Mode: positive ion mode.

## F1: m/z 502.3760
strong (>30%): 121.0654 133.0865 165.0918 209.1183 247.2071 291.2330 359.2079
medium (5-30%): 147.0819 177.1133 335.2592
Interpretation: [M+NH4]+ of C27H48O7; a weak lead is CCCCCCCCCc1ccc(OCCOCCOCCOCCOCCOCCO)cc1 or something close to it. Likely class: Benzene and substituted derivatives. Confidence 0.51. Elutes at 391 s.
Peak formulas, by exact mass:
359.2079 C18H31O7+
247.2071 C17H27O+
209.1183 C12H17O3+
165.0918 C10H13O2+
147.0819 C10H11O+
121.0654 C8H9O+
Structure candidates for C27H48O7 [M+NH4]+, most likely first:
CCCCCCCCCc1ccc(OCCOCCOCCOCCOCCOCCO)cc1, p=0.37
CCCCCCC(C)(C)c1ccc(OCCOCCOCCOCCOCCOCCO)cc1, p=0.29
CCC(C)CCC(CC)c1ccc(OCCOCCOCCOCCOCCOCCO)cc1, p=0.04
none of these, p=0.30

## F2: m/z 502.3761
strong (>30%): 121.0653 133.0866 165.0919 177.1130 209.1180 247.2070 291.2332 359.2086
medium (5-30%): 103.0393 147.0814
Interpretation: [M+NH4]+ of C27H48O7; a weak lead is CCCCCCCCCc1ccc(OCCOCCOCCOCCOCCOCCO)cc1 or something close to it. Likely class: Benzene and substituted derivatives. Confidence 0.52. Elutes at 401 s.
Peak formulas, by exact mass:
359.2086 C18H31O7+
247.2070 C17H27O+
209.1180 C12H17O3+
165.0919 C10H13O2+
147.0814 C10H11O+
121.0653 C8H9O+
103.0393 C4H7O3+
Structure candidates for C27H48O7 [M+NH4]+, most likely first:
CCCCCCCCCc1ccc(OCCOCCOCCOCCOCCOCCO)cc1, p=0.37
CCCCCCC(C)(C)c1ccc(OCCOCCOCCOCCOCCOCCO)cc1, p=0.29
CCC(C)CCC(CC)c1ccc(OCCOCCOCCOCCOCCOCCO)cc1, p=0.04
none of these, p=0.30

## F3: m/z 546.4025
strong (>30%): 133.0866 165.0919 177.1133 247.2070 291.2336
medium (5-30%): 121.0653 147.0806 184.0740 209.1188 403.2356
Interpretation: [M+NH4]+ of C29H52O8; a weak lead is CCCCCCCCCc1ccc(OCCOCCOCCOCCOCCOCCOCCO)cc1 or something close to it. Confidence 0.51. Elutes at 450 s.
Peak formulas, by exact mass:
403.2356 C20H35O8+
291.2336 C19H31O2+
247.2070 C17H27O+
209.1188 C12H17O3+
184.0740 C9H12O4+•
165.0919 C10H13O2+
147.0806 C10H11O+
121.0653 C8H9O+
Structure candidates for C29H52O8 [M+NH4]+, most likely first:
CCCCCCCCCc1ccc(OCCOCCOCCOCCOCCOCCOCCO)cc1, p=0.21
CCCCCCC(C)(C)c1ccc(OCCOCCOCCOCCOCCOCCOCCO)cc1, p=0.17
none of these, p=0.62

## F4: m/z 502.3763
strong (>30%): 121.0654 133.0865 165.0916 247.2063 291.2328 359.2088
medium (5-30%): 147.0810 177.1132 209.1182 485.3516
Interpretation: [M+NH4]+ of C27H48O7; a weak lead is CCCCCCCCCc1ccc(OCCOCCOCCOCCOCCOCCO)cc1 or something close to it. Likely class: Benzene and substituted derivatives. Confidence 0.52. Elutes at 456 s.
Peak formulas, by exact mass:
359.2088 C18H31O7+
247.2063 C17H27O+
209.1182 C12H17O3+
165.0916 C10H13O2+
147.0810 C10H11O+
121.0654 C8H9O+
Structure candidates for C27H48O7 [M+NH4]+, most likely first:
CCCCCCCCCc1ccc(OCCOCCOCCOCCOCCOCCO)cc1, p=0.37
CCCCCCC(C)(C)c1ccc(OCCOCCOCCOCCOCCOCCO)cc1, p=0.29
CCC(C)CCC(CC)c1ccc(OCCOCCOCCOCCOCCOCCO)cc1, p=0.04
none of these, p=0.30

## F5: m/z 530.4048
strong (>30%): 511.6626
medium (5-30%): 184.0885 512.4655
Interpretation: Ion formula probably C32H53N2O4+. The selected precursor is its M+1 isotope peak. Elutes at 478 s.

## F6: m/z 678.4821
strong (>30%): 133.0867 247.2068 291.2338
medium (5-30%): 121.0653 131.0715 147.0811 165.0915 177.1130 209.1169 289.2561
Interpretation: [M+NH4]+ of C35H64O11; a weak lead is CCCCCCCCCc1ccc(OCCOCCOCCOCCOCCOCCOCCOCCOCCOCCO)cc1 or something close to it. Likely class: Phenol ethers. Confidence 0.52. Elutes at 441 s.
Peak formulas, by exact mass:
291.2338 C19H31O2+
247.2068 C17H27O+
177.1130 C8H17O4+
165.0915 C10H13O2+
147.0811 C10H11O+
133.0867 C6H13O3+
131.0715 C6H11O3+
121.0653 C8H9O+
Structure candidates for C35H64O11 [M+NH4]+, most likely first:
CCCCCCCCCc1ccc(OCCOCCOCCOCCOCCOCCOCCOCCOCCOCCO)cc1, p=0.34
CC(C)CC(C)CC(C)c1ccc(OCCOCCOCCOCCOCCOCCOCCOCCOCCOCCO)cc1, p=0.06
CCC(C)CCC(CC)c1ccc(OCCOCCOCCOCCOCCOCCOCCOCCOCCOCCO)cc1, p=0.06
CCCCCCC(C)(C)c1ccc(OCCOCCOCCOCCOCCOCCOCCOCCOCCOCCO)cc1, p=0.04
CC(C)CCCCCCc1ccc(OCCOCCOCCOCCOCCOCCOCCOCCOCCOCCO)cc1, p=0.03
none of these, p=0.47

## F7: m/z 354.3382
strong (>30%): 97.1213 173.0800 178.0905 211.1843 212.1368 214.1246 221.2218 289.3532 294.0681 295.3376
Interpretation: The ion is C22H44NO2+. Much of the strong signal is not assigned to this ion. Elutes at 466 s.

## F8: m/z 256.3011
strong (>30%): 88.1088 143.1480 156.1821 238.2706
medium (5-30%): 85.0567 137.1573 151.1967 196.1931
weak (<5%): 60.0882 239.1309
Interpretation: Ion formula probably C17H38N+. This scan alone may not settle the call. Much of the strong signal is not assigned to this ion. Elutes at 414 s.

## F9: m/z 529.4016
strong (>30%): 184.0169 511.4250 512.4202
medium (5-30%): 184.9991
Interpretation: Ion formula probably C32H53N2O4+. This scan alone may not settle the call. Much of the strong signal is not assigned to this ion. Elutes at 463 s.

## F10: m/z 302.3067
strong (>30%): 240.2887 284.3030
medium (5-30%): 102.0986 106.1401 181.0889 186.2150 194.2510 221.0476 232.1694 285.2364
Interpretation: Ion formula probably C18H40NO2+. Much of the strong signal is not assigned to this ion. Elutes at 424 s.

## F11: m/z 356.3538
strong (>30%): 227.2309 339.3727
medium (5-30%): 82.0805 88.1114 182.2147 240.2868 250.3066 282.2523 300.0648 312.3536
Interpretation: Ion formula probably C22H46NO2+. Much of the strong signal is not assigned to this ion. Elutes at 402 s.

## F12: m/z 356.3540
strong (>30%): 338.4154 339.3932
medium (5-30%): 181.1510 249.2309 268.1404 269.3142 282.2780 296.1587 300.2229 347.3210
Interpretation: Ion formula probably C22H46NO2+. Much of the strong signal is not assigned to this ion. Elutes at 422 s.

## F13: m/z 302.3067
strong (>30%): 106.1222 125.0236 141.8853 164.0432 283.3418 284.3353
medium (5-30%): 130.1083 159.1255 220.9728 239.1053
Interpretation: Ion formula probably C18H40NO2+. Much of the strong signal is not assigned to this ion. Elutes at 414 s.

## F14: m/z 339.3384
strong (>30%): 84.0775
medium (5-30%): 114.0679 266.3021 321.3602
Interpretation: Ion formula probably C21H43N2O+. This scan alone may not settle the call. Much of the strong signal is not assigned to this ion. Elutes at 416 s.

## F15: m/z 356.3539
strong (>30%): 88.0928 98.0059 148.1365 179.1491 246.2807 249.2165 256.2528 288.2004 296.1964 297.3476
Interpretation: Ion formula probably C22H46NO2+. Much of the strong signal is not assigned to this ion. Elutes at 443 s.

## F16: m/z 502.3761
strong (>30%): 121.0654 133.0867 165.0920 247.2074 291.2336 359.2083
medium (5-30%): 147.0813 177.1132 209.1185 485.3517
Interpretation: [M+NH4]+ of C27H48O7; a weak lead is CCCCCCCCCc1ccc(OCCOCCOCCOCCOCCOCCO)cc1 or something close to it. Likely class: Benzene and substituted derivatives. Confidence 0.52. Elutes at 432 s.
Peak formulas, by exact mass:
359.2083 C18H31O7+
247.2074 C17H27O+
209.1185 C12H17O3+
165.0920 C10H13O2+
147.0813 C10H11O+
121.0654 C8H9O+
Structure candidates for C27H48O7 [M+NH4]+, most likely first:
CCCCCCCCCc1ccc(OCCOCCOCCOCCOCCOCCO)cc1, p=0.37
CCCCCCC(C)(C)c1ccc(OCCOCCOCCOCCOCCOCCO)cc1, p=0.29
CCC(C)CCC(CC)c1ccc(OCCOCCOCCOCCOCCOCCO)cc1, p=0.04
none of these, p=0.30

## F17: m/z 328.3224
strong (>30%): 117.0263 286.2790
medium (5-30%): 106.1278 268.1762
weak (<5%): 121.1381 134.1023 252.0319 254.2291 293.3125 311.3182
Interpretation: Ion formula probably C20H42NO2+. Much of the strong signal is not assigned to this ion. Elutes at 470 s.

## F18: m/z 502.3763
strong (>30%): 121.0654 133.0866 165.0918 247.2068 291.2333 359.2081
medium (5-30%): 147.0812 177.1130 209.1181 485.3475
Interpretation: [M+NH4]+ of C27H48O7; a weak lead is CCCCCCCCCc1ccc(OCCOCCOCCOCCOCCOCCO)cc1 or something close to it. Likely class: Benzene and substituted derivatives. Confidence 0.52. Elutes at 421 s.
Peak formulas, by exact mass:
359.2081 C18H31O7+
247.2068 C17H27O+
209.1181 C12H17O3+
165.0918 C10H13O2+
147.0812 C10H11O+
121.0654 C8H9O+
Structure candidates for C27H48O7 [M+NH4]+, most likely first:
CCCCCCCCCc1ccc(OCCOCCOCCOCCOCCOCCO)cc1, p=0.37
CCCCCCC(C)(C)c1ccc(OCCOCCOCCOCCOCCOCCO)cc1, p=0.29
CCC(C)CCC(CC)c1ccc(OCCOCCOCCOCCOCCOCCO)cc1, p=0.04
none of these, p=0.30

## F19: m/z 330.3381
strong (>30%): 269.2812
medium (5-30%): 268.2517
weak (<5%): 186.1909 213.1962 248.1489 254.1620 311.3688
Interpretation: The ion is C20H44NO2+. This scan alone may not settle the call. Much of the strong signal is not assigned to this ion. Elutes at 448 s.

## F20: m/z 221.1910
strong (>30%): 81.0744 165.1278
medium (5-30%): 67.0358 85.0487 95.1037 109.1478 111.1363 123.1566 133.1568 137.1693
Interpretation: Ion formula probably C15H25O+. Much of the strong signal is not assigned to this ion. Elutes at 479 s.

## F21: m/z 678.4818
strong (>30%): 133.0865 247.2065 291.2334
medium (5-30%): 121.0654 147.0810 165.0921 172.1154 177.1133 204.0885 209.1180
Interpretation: [M+NH4]+ of C35H64O11; a weak lead is CCCCCCCCCc1ccc(OCCOCCOCCOCCOCCOCCOCCOCCOCCOCCO)cc1 or something close to it. Likely class: Phenol ethers. Confidence 0.52. Elutes at 416 s.
Peak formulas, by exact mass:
291.2334 C19H31O2+
247.2065 C17H27O+
209.1180 C12H17O3+
204.0885 C8H14NO5+
177.1133 C8H17O4+
165.0921 C10H13O2+
147.0810 C10H11O+
133.0865 C6H13O3+
121.0654 C8H9O+
Structure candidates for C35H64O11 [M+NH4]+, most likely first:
CCCCCCCCCc1ccc(OCCOCCOCCOCCOCCOCCOCCOCCOCCOCCO)cc1, p=0.34
CC(C)CC(C)CC(C)c1ccc(OCCOCCOCCOCCOCCOCCOCCOCCOCCOCCO)cc1, p=0.06
CCC(C)CCC(CC)c1ccc(OCCOCCOCCOCCOCCOCCOCCOCCOCCOCCO)cc1, p=0.06
CCCCCCC(C)(C)c1ccc(OCCOCCOCCOCCOCCOCCOCCOCCOCCOCCO)cc1, p=0.04
CC(C)CCCCCCc1ccc(OCCOCCOCCOCCOCCOCCOCCOCCOCCOCCO)cc1, p=0.03
none of these, p=0.47

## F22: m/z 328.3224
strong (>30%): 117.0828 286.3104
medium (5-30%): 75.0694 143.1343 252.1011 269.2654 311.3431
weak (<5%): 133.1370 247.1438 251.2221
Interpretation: The ion is C20H42NO2+. Much of the strong signal is not assigned to this ion. Elutes at 448 s.

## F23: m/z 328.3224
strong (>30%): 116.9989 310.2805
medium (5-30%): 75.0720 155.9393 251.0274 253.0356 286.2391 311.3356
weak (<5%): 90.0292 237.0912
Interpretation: The ion is C20H42NO2+. Much of the strong signal is not assigned to this ion. Elutes at 419 s.

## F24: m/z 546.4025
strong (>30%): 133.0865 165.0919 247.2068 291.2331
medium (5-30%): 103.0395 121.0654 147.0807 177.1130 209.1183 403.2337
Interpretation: [M+NH4]+ of C29H52O8; a weak lead is CCCCCCCCCc1ccc(OCCOCCOCCOCCOCCOCCOCCO)cc1 or something close to it. Confidence 0.51. Elutes at 398 s.
Peak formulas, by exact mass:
403.2337 C20H35O8+
291.2331 C19H31O2+
247.2068 C17H27O+
209.1183 C12H17O3+
165.0919 C10H13O2+
147.0807 C10H11O+
121.0654 C8H9O+
103.0395 C4H7O3+
Structure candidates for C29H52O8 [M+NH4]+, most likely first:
CCCCCCCCCc1ccc(OCCOCCOCCOCCOCCOCCOCCO)cc1, p=0.21
CCCCCCC(C)(C)c1ccc(OCCOCCOCCOCCOCCOCCOCCO)cc1, p=0.17
none of these, p=0.62

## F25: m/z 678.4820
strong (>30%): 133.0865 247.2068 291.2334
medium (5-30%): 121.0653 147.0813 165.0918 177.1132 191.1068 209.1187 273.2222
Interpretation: [M+NH4]+ of C35H64O11; a weak lead is CCCCCCCCCc1ccc(OCCOCCOCCOCCOCCOCCOCCOCCOCCOCCO)cc1 or something close to it. Likely class: Phenol ethers. Confidence 0.52. Elutes at 406 s.
Peak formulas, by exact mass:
291.2334 C19H31O2+
273.2222 C19H29O+
247.2068 C17H27O+
209.1187 C12H17O3+
191.1068 C12H15O2+
177.1132 C8H17O4+
165.0918 C10H13O2+
147.0813 C10H11O+
133.0865 C6H13O3+
121.0653 C8H9O+
Structure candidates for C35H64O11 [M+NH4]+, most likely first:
CCCCCCCCCc1ccc(OCCOCCOCCOCCOCCOCCOCCOCCOCCOCCO)cc1, p=0.34
CC(C)CC(C)CC(C)c1ccc(OCCOCCOCCOCCOCCOCCOCCOCCOCCOCCO)cc1, p=0.06
CCC(C)CCC(CC)c1ccc(OCCOCCOCCOCCOCCOCCOCCOCCOCCOCCO)cc1, p=0.06
CCCCCCC(C)(C)c1ccc(OCCOCCOCCOCCOCCOCCOCCOCCOCCOCCO)cc1, p=0.04
CC(C)CCCCCCc1ccc(OCCOCCOCCOCCOCCOCCOCCOCCOCCOCCO)cc1, p=0.03
none of these, p=0.47

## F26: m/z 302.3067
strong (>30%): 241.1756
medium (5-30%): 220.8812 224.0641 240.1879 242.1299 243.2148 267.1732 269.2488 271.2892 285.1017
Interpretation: The ion is C18H40NO2+. Much of the strong signal is not assigned to this ion. Elutes at 435 s.

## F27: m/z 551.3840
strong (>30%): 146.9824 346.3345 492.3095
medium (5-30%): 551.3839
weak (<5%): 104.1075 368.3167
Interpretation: Ion formula probably C32H52N2NaO4+. This ion alone may not settle the call. Confidence 0.63. Elutes at 455 s.
Peak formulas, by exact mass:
551.3839 precursor
492.3095 C29H43NNaO4+ (C3H9N lost)
368.3167 C22H42NO3+
346.3345 C23H42N2+•

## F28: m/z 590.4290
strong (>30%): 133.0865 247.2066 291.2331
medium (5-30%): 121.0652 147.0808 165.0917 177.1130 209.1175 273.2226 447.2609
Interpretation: [M+NH4]+ of C31H56O9; a weak lead is CCCCCCCCCc1ccc(OCCOCCOCCOCCOCCOCCOCCOCCO)cc1 or something close to it. Confidence 0.52. Elutes at 413 s.
Peak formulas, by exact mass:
447.2609 C22H39O9+
291.2331 C19H31O2+
273.2226 C19H29O+
247.2066 C17H27O+
209.1175 C12H17O3+
165.0917 C10H13O2+
147.0808 C10H11O+
121.0652 C8H9O+
Structure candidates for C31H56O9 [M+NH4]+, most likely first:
CCCCCCCCCc1ccc(OCCOCCOCCOCCOCCOCCOCCOCCO)cc1, p=0.32
CCCCCCC(C)(C)c1ccc(OCCOCCOCCOCCOCCOCCOCCOCCO)cc1, p=0.06
CCC(C)CCC(CC)c1ccc(OCCOCCOCCOCCOCCOCCOCCOCCO)cc1, p=0.04
CCCCC(CCCC)c1ccc(OCCOCCOCCOCCOCCOCCOCCOCCO)cc1, p=0.04
CCCCCC(C)(CC)c1ccc(OCCOCCOCCOCCOCCOCCOCCOCCO)cc1, p=0.03
none of these, p=0.51

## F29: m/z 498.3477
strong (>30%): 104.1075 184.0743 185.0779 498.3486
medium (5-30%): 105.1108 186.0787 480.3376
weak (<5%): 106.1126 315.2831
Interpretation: Ion formula probably C24H51NO7P+. The selected precursor is its M+2 isotope peak. Confidence 0.78. Elutes at 464 s.

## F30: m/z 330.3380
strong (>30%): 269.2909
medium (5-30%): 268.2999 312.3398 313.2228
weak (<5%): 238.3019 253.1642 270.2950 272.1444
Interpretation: Ion formula probably C20H44NO2+. Much of the strong signal is not assigned to this ion. Elutes at 438 s.

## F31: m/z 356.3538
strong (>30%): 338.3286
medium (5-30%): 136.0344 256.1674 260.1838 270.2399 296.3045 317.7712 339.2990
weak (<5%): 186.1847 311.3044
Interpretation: The ion is C22H46NO2+. Much of the strong signal is not assigned to this ion. Elutes at 464 s.

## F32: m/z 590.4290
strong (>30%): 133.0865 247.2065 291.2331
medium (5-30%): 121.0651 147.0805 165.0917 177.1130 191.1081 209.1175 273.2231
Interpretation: [M+NH4]+ of C31H56O9; a weak lead is CCCCCCCCCc1ccc(OCCOCCOCCOCCOCCOCCOCCOCCO)cc1 or something close to it. Confidence 0.52. Elutes at 435 s.
Peak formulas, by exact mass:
291.2331 C19H31O2+
273.2231 C19H29O+
247.2065 C17H27O+
209.1175 C12H17O3+
191.1081 C12H15O2+
165.0917 C10H13O2+
147.0805 C10H11O+
121.0651 C8H9O+
Structure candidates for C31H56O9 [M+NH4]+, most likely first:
CCCCCCCCCc1ccc(OCCOCCOCCOCCOCCOCCOCCOCCO)cc1, p=0.29
CCC(C)CCC(CC)c1ccc(OCCOCCOCCOCCOCCOCCOCCOCCO)cc1, p=0.04
CCCCCCC(C)(C)c1ccc(OCCOCCOCCOCCOCCOCCOCCOCCO)cc1, p=0.04
CCCCC(CCCC)c1ccc(OCCOCCOCCOCCOCCOCCOCCOCCO)cc1, p=0.03
none of these, p=0.60

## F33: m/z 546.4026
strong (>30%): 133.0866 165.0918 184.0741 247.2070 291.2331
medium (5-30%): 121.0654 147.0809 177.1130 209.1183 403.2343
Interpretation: Tentative formulas, best first: C29H56NO8+ 0.83. Assuming C29H56NO8+: peaks explained: 403.2343 C20H35O8+, 291.2331 C19H31O2+, 247.2070 C17H27O+, 209.1183 C12H17O3+, 165.0918 C10H13O2+, 147.0809 C10H11O+, 121.0654 C8H9O+. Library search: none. Elutes at 429 s.

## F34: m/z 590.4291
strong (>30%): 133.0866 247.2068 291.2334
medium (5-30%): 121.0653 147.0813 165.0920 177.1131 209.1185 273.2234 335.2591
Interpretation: [M+NH4]+ of C31H56O9; a weak lead is CCCCCCCCCc1ccc(OCCOCCOCCOCCOCCOCCOCCOCCO)cc1 or something close to it. Confidence 0.52. Elutes at 394 s.
Peak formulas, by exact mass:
291.2334 C19H31O2+
273.2234 C19H29O+
247.2068 C17H27O+
209.1185 C12H17O3+
165.0920 C10H13O2+
147.0813 C10H11O+
121.0653 C8H9O+
Structure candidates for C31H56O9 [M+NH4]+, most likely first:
CCCCCCCCCc1ccc(OCCOCCOCCOCCOCCOCCOCCOCCO)cc1, p=0.29
CCC(C)CCC(CC)c1ccc(OCCOCCOCCOCCOCCOCCOCCOCCO)cc1, p=0.04
CCCCCCC(C)(C)c1ccc(OCCOCCOCCOCCOCCOCCOCCOCCO)cc1, p=0.04
CCCCC(CCCC)c1ccc(OCCOCCOCCOCCOCCOCCOCCOCCO)cc1, p=0.03
none of these, p=0.60

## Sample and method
Sample origin: Homo sapiens
Mass spectrometer: LTQ Orbitrap Velos
Preparation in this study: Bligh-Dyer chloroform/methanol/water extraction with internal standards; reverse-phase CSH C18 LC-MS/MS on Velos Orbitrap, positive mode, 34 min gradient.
Sample metadata: strain: HEK293T; time: 48 h; treatment: viral protein orf9c plasmid; material: cells
Title: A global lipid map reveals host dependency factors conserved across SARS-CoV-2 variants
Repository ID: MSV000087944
